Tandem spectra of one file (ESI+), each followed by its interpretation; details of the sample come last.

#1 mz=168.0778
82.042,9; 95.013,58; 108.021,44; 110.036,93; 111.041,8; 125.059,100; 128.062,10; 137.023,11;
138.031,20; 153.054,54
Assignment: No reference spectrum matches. Formula candidates: C5H15NO3P+ (score 0.19, explains 70%). By mass alone: 153.054 C8H9O3+, 95.013 C5H3O2+. Eluted at 348 s.

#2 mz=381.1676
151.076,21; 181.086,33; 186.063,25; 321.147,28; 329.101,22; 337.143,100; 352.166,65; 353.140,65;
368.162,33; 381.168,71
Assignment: Best ion formula, uncertain: C21H26NaO5+. Eluted at 385 s.

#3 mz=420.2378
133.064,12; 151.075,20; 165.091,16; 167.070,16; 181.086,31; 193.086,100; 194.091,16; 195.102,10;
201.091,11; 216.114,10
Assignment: [M+NH4]+ of C23H30O6; a weak lead is C=CCc1cc(OC)c(OC(C)C(OCC)c2ccc(O)c(OC)c2)c(OC)c1 or something close to it. Estimated probability 0.50. Eluted at 375 s.
Possible structures for C23H30O6 [M+NH4]+ (probability): C=CCc1cc(OC)c(OC(C)C(OCC)c2ccc(O)c(OC)c2)c(OC)c1: 0.10; not listed: 0.90
Assigned peaks: 133.064 C9H9O+; 151.075 C9H11O2+; 165.091 C10H13O2+; 167.070 C9H11O3+; 181.086 C10H13O3+; 193.086 C11H13O3+; 195.102 C11H15O3+; 201.091 C13H13O2+; 216.114 C14H16O2+•

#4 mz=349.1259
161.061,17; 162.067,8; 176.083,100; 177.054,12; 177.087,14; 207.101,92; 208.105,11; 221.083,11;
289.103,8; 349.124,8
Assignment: Best ion formula, uncertain: C16H22NaO7+. Another ion of the same compound would help confirm this. Estimated probability 0.52. Eluted at 314 s.
Assigned peaks: 176.083 C11H12O2+•; 177.054 C10H9O3+ loss of C6H13NaO4; 207.101 C12H15O3+ loss of C4H7NaO4; 289.103 C14H18NaO5+ loss of C2H4O2; 349.124 precursor

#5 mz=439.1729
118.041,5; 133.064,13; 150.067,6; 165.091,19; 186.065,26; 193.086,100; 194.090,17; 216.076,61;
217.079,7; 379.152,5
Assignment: [M+Na]+ of C23H28O7; a weak lead is C=CCc1cc(OC)c(OC(C)C(OC(C)=O)c2ccc(O)c(OC)c2)c(OC)c1 or something close to it. Estimated probability 0.52. Eluted at 392 s.
Possible structures for C23H28O7 [M+Na]+ (probability): C=CCc1cc(OC)c(OC(C)C(OC(C)=O)c2ccc(O)c(OC)c2)c(OC)c1: 0.36; not listed: 0.64
Assigned peaks: 133.064 C9H9O+; 165.091 C10H13O2+; 186.065 C10H11NaO2+•; 193.086 C11H13O3+; 216.076 C11H13NaO3+•; 379.152 C21H24NaO5+ loss of C2H4O2

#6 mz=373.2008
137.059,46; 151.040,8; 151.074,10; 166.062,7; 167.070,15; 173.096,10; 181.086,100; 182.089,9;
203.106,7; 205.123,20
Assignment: Ion C22H29O5+, likely [M+H]+ of C22H28O5; structure open. Estimated probability 0.82. Eluted at 351 s.
Assigned peaks: 137.059 C8H9O2+; 151.040 C8H7O3+; 167.070 C9H11O3+; 173.096 C12H13O+; 181.086 C10H13O3+ loss of C12H16O2; 203.106 C13H15O2+ loss of C9H14O3; 205.123 C13H17O2+ loss of C9H12O3

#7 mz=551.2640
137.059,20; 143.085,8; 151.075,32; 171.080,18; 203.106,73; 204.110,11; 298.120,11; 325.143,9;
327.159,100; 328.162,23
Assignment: Best ion formula, uncertain: C32H39O8+. Estimated probability 0.70. Eluted at 389 s.
Assigned peaks: 137.059 C8H9O2+; 143.085 C11H11+; 151.075 C9H11O2+; 171.080 C12H11O+; 203.106 C13H15O2+; 298.120 C18H18O4+•; 325.143 C20H21O4+; 327.159 C20H23O4+

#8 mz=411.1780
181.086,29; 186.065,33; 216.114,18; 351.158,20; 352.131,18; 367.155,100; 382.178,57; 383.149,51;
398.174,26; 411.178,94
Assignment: Best ion formula, uncertain: C22H28NaO6+. A better scan would help confirm this. Eluted at 387 s.

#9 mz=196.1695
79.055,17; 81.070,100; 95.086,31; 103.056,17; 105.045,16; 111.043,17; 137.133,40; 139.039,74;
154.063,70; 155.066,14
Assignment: Ion formula C12H22NO+; adduct and structure open. Eluted at 327 s.

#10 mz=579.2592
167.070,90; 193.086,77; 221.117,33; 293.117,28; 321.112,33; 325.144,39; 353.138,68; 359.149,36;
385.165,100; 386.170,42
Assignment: Best ion formula, uncertain: C33H39O9+. Estimated probability 0.53. Eluted at 366 s.
Assigned peaks: 167.070 C9H11O3+; 193.086 C11H13O3+; 221.117 C13H17O3+; 293.117 C19H17O3+; 321.112 C20H17O4+; 325.144 C20H21O4+; 353.138 C21H21O5+; 359.149 C20H23O6+; 385.165 C22H25O6+ loss of C11H14O3

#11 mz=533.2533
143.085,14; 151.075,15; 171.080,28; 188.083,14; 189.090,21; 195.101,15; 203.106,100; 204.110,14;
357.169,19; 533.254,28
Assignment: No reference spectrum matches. Formula candidates: C24H41N2O9S+ (score 0.37, explains 100%). By mass alone: 143.085 C11H11+. Eluted at 390 s.

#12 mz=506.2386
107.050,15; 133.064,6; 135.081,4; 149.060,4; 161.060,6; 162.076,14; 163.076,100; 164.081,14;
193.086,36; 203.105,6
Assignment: Best ion formula, uncertain: C26H36NO9+. Estimated probability 0.79. Eluted at 294 s.
Assigned peaks: 107.050 C7H7O+; 133.064 C9H9O+; 135.081 C9H11O+; 149.060 C9H9O2+; 161.060 C10H9O2+; 162.076 C6H12NO4+; 163.076 C10H11O2+; 193.086 C11H13O3+

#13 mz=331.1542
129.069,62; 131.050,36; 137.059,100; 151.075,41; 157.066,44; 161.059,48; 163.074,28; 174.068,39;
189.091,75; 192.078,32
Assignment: Ion C19H23O5+, likely [M+H]+ of C19H22O5; structure open. Estimated probability 0.83. Eluted at 304 s.
Possible structures for C19H22O5 [M+H]+ (probability): Imperanene, COc1cc(C=CC(CO)Cc2ccc(O)c(OC)c2)ccc1O: 0.14; Fragransol B, COc1cc(C2Oc3c(OC)cc(CCO)cc3C2C)ccc1O: 0.11; not listed: 0.75
Assigned peaks: 129.069 C10H9+; 137.059 C8H9O2+ loss of C11H14O3; 151.075 C9H11O2+ loss of C10H12O3; 157.066 C11H9O+ loss of C8H14O4; 161.059 C10H9O2+ loss of C9H14O3; 163.074 C10H11O2+ loss of C9H12O3; 174.068 C11H10O2+•; 189.091 C12H13O2+ loss of C7H10O3; 192.078 C11H12O3+•

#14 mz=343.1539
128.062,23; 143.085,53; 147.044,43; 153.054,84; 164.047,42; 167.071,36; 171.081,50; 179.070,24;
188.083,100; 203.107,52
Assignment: [M+H]+ of C20H22O5; a weak lead is Obovatifol, CC=Cc1cc(OC)c2c(c1)C(C)C(c1cc(O)c(O)c(OC)c1)O2 or something close to it. Estimated probability 0.51. Eluted at 380 s.
Assigned peaks: 128.062 C10H8+•; 143.085 C11H11+; 147.044 C9H7O2+ loss of C11H16O3; 153.054 C8H9O3+ loss of C12H14O2; 164.047 C9H8O3+•; 167.071 C9H11O3+ loss of C11H12O2; 171.081 C12H11O+ loss of C8H12O4; 179.070 C10H11O3+ loss of C10H12O2; 188.083 C12H12O2+•; 203.107 C13H15O2+ loss of C7H8O3

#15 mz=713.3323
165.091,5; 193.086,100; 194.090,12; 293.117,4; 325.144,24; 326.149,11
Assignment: Best ion formula, uncertain: C42H49O10+. Estimated probability 0.76. Eluted at 371 s.
Assigned peaks: 165.091 C10H13O2+; 193.086 C11H13O3+; 293.117 C19H17O3+; 325.144 C20H21O4+

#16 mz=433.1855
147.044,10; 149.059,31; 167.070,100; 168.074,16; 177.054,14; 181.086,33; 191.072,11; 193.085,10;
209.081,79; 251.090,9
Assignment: Best ion formula, uncertain: C23H29O8+. Estimated probability 0.90. Eluted at 295 s.
Assigned peaks: 147.044 C9H7O2+; 149.059 C9H9O2+; 167.070 C9H11O3+; 177.054 C10H9O3+; 181.086 C10H13O3+; 193.085 C11H13O3+; 209.081 C11H13O4+; 251.090 C13H15O5+ loss of C10H14O3

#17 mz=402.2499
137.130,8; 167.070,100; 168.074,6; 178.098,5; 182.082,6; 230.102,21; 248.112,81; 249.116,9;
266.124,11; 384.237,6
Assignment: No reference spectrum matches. Formula candidates: C20H36NO7+ (score 0.76, explains 65%). The first would be C20H35NO7 as [M+H]+. Assuming C20H36NO7+: fragments: 384.237 C20H34NO6+, 266.124 C10H20NO7+, 248.112 C10H18NO6+, 230.102 C10H16NO5+, 182.082 C9H12NO3+, 167.070 C9H11O3+. Eluted at 279 s.

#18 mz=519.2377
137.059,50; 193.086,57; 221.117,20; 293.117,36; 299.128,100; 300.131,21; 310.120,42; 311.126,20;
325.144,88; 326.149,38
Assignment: Best ion formula, uncertain: C31H35O7+. Estimated probability 0.69. Eluted at 371 s.
Assigned peaks: 137.059 C8H9O2+; 193.086 C11H13O3+; 221.117 C13H17O3+; 293.117 C19H17O3+; 299.128 C18H19O4+; 310.120 C19H18O4+•; 325.144 C20H21O4+ loss of C11H14O3

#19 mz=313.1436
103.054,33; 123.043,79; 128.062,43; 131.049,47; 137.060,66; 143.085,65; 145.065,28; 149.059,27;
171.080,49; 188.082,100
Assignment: [M+H]+ of C19H20O4, probably CC=Cc1cc(OC)c2c(c1)C(C)C(c1ccc(O)c(O)c1)O2. Estimated probability 0.73. Eluted at 383 s.
Possible structures for C19H20O4 [M+H]+ (probability): CC=Cc1cc(OC)c2c(c1)C(C)C(c1ccc(O)c(O)c1)O2: 0.73; not listed: 0.27
Assigned peaks: 103.054 C8H7+; 123.043 C7H7O2+ loss of C12H14O2; 128.062 C10H8+•; 131.049 C9H7O+ loss of C10H14O3; 137.060 C8H9O2+ loss of C11H12O2; 143.085 C11H11+ loss of C8H10O4; 145.065 C10H9O+ loss of C9H12O3; 149.059 C9H9O2+ loss of C10H12O2; 171.080 C12H11O+ loss of C7H10O3; 188.082 C12H12O2+•

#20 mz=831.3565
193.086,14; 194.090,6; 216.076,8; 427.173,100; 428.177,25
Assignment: Ion C44H56NaO14+, likely [2M+Na]+ of C22H28O7; structure open. Another ion of the same compound would help confirm this. Estimated probability 0.89. Eluted at 365 s.
Assigned peaks: 193.086 C11H13O3+

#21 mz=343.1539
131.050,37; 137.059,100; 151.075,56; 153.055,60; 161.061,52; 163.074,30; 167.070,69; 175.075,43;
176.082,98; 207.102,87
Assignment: Ion C20H23O5+, likely [M+H]+ of C20H22O5; structure open. Estimated probability 0.70. Eluted at 318 s.
Assigned peaks: 131.050 C9H7O+; 137.059 C8H9O2+; 151.075 C9H11O2+ loss of C11H12O3; 153.055 C8H9O3+ loss of C12H14O2; 167.070 C9H11O3+ loss of C11H12O2; 175.075 C11H11O2+ loss of C9H12O3; 207.102 C12H15O3+ loss of C8H8O2

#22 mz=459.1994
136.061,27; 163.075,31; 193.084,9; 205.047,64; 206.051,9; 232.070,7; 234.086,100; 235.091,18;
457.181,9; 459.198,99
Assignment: Best ion formula, uncertain: C23H32NaO8+. Estimated probability 0.85. Eluted at 331 s.
Assigned peaks: 163.075 C10H11O2+; 193.084 C9H14NaO3+; 205.047 C9H10NaO4+; 234.086 C11H15NaO4+•; 459.198 precursor

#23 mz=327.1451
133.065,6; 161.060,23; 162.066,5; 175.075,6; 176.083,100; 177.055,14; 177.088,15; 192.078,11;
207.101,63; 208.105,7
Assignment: Probably not a sample metabolite as such: calcium adduct ion, CaC13H28O5Na+. Estimated probability 0.51. Eluted at 313 s.

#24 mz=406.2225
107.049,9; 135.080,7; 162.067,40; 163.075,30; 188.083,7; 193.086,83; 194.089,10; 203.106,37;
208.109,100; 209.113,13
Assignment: Tentatively C=CCc1ccc(OC(C)C(O)c2cc(OC)c(OC)c(OC)c2)c(OC)c1 (C22H28O6, [M+NH4]+). Estimated probability 0.55. Eluted at 387 s.
Possible structures for C22H28O6 [M+NH4]+ (probability): C=CCc1ccc(OC(C)C(O)c2cc(OC)c(OC)c(OC)c2)c(OC)c1: 0.55; not listed: 0.45
Assigned peaks: 107.049 C7H7O+; 135.080 C9H11O+; 162.067 C10H10O2+•; 163.075 C10H11O2+; 193.086 C11H13O3+; 203.106 C13H15O2+; 208.109 C12H16O3+•

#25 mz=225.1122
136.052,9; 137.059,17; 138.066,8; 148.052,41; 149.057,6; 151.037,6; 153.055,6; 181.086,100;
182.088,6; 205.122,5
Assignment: Tentatively 3-(3,4,5-trimethoxyphenyl)propanal, COc1cc(CCC=O)cc(OC)c1OC (C12H16O4, [M+H]+). Likely class: Phenol ethers. Estimated probability 0.53. Eluted at 381 s.
Possible structures for C12H16O4 [M+H]+ (probability): 3-(3,4,5-trimethoxyphenyl)propanal, COc1cc(CCC=O)cc(OC)c1OC: 0.53; not listed: 0.47
Assigned peaks: 137.059 C8H9O2+ loss of C4H8O2; 148.052 C9H8O2+•; 153.055 C8H9O3+ loss of C4H8O; 181.086 C10H13O3+ loss of C2H4O

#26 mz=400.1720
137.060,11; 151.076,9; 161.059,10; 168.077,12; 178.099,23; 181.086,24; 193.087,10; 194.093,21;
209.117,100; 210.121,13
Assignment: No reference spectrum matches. Formula candidates: C17H26N3O8+ (score 0.17, explains 85%). By mass alone: 151.076 C9H11O2+, 137.060 C8H9O2+. Eluted at 353 s.

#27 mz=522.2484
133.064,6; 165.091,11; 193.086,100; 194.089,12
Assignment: Ion C30H36NO7+, likely [M+NH4]+ of C30H32O7; structure open. Estimated probability 0.85. Eluted at 332 s.
Possible structures for C30H32O7 [M+NH4]+ (probability): C=CCc1cc(OC)c(OC(C)C(OC(=O)C=Cc2ccccc2)c2ccc(O)c(OC)c2)c(OC)c1 (in silico): 0.17; not listed: 0.83
Assigned peaks: 133.064 C9H9O+; 165.091 C10H13O2+; 193.086 C11H13O3+

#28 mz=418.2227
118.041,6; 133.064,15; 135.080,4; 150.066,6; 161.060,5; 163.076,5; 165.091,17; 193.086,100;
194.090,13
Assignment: Ion C23H32NO6+, likely [M+NH4]+ of C23H28O6; structure open. Estimated probability 0.71. Eluted at 301 s.
Possible structures for C23H28O6 [M+NH4]+ (probability): C=CCc1cc(OC)c(OC(C)C(OC(C)=O)c2ccc(OC)cc2)c(OC)c1 (in silico): 0.04; C=CCc1cc(OC)c(OC(C)=Cc2cc(OC)c(OC)c(OC)c2)c(OC)c1 (in silico): 0.04; C=CCc1cc(OC)c(OC(C)Cc2ccc(OC(C)=O)c(OC)c2)c(OC)c1 (in silico): 0.03; not listed: 0.89
Assigned peaks: 133.064 C9H9O+; 135.080 C9H11O+; 161.060 C10H9O2+; 163.076 C10H11O2+; 165.091 C10H13O2+; 193.086 C11H13O3+

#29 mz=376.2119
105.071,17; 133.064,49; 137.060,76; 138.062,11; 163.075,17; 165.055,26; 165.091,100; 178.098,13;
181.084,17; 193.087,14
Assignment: Tentatively CC=Cc1cc(OC)c(OC(C)Cc2ccc(O)c(OC)c2)c(OC)c1 (C21H26O5, [M+NH4]+). Estimated probability 0.52. Eluted at 394 s.
Possible structures for C21H26O5 [M+NH4]+ (probability): CC=Cc1cc(OC)c(OC(C)Cc2ccc(O)c(OC)c2)c(OC)c1: 0.52; C=CCC1=CC(OC)(C(C)Cc2ccc(O)c(OC)c2)C(OC)=CC1=O: 0.04; not listed: 0.44
Assigned peaks: 105.071 C8H9+; 133.064 C9H9O+; 137.060 C8H9O2+; 163.075 C10H11O2+; 165.091 C10H13O2+; 178.098 C11H14O2+•

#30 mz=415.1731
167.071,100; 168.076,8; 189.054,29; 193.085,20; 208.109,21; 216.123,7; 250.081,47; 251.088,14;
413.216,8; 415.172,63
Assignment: Best ion formula, uncertain: C21H28NaO7+. Estimated probability 0.85. Eluted at 286 s.
Assigned peaks: 167.071 C9H11O3+; 189.054 C11H9O3+; 193.085 C11H13O3+; 208.109 C12H16O3+•; 250.081 C11H15NaO5+•; 415.172 precursor

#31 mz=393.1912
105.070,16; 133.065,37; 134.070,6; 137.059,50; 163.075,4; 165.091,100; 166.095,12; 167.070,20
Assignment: Best ion formula, uncertain: C21H29O7+. Estimated probability 0.87. Eluted at 287 s.
Assigned peaks: 105.070 C8H9+; 133.065 C9H9O+; 137.059 C8H9O2+; 163.075 C10H11O2+; 165.091 C10H13O2+; 167.070 C9H11O3+

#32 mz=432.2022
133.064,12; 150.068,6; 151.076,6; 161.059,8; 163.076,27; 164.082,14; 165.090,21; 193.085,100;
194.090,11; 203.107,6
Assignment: [M+NH4]+ of C23H26O7; a weak lead is C=CCc1cc(OC)c(OC(C)C(OC(C)=O)c2ccc3c(c2)OCO3)c(OC)c1 or something close to it. Estimated probability 0.51. Eluted at 303 s.
Possible structures for C23H26O7 [M+NH4]+ (probability): C=CCc1cc(OC)c(OC(C)C(OC(C)=O)c2ccc3c(c2)OCO3)c(OC)c1: 0.32; not listed: 0.68
Assigned peaks: 133.064 C9H9O+; 151.076 C9H11O2+; 161.059 C10H9O2+; 163.076 C10H11O2+; 165.090 C10H13O2+; 193.085 C11H13O3+; 203.107 C13H15O2+

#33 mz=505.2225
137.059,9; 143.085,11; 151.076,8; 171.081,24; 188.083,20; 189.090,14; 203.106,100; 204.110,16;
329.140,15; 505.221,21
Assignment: Best ion formula, uncertain: C30H33O7+. Estimated probability 0.79. Eluted at 382 s.
Assigned peaks: 137.059 C8H9O2+; 143.085 C11H11+; 151.076 C9H11O2+; 171.081 C12H11O+; 188.083 C12H12O2+•; 189.090 C12H13O2+; 203.106 C13H15O2+; 505.221 precursor

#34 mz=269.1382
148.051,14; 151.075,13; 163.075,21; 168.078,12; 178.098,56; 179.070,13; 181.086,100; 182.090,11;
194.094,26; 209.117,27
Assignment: Tentatively 3-(3,4,5-trimethoxyphenyl)propyl acetate, COc1cc(CCCOC(C)=O)cc(OC)c1OC (C14H20O5, [M+H]+). Estimated probability 0.61. Eluted at 324 s.
Possible structures for C14H20O5 [M+H]+ (probability): 3-(3,4,5-trimethoxyphenyl)propyl acetate, COc1cc(CCCOC(C)=O)cc(OC)c1OC: 0.61; CCC(OC(C)=O)c1cc(OC)c(OC)c(OC)c1: 0.03; not listed: 0.36
Assigned peaks: 148.051 C9H8O2+•; 151.075 C9H11O2+ loss of C5H10O3; 163.075 C10H11O2+ loss of C4H10O3; 168.078 C9H12O3+•; 178.098 C11H14O2+•; 179.070 C10H11O3+ loss of C4H10O2; 181.086 C10H13O3+ loss of C4H8O2; 194.094 C11H14O3+•; 209.117 C12H17O3+ loss of C2H4O2

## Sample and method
Source given for the study: food metagenome
Acquired on: maXis
Setting: solid material, frozen
Food category: food_source_plant
Method: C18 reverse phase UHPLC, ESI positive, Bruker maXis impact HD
Extract: ethanol-water (19:1)
Material: Nutmeg_dried
Title: GFOP - Food - Beverage - Data set 1
MassIVE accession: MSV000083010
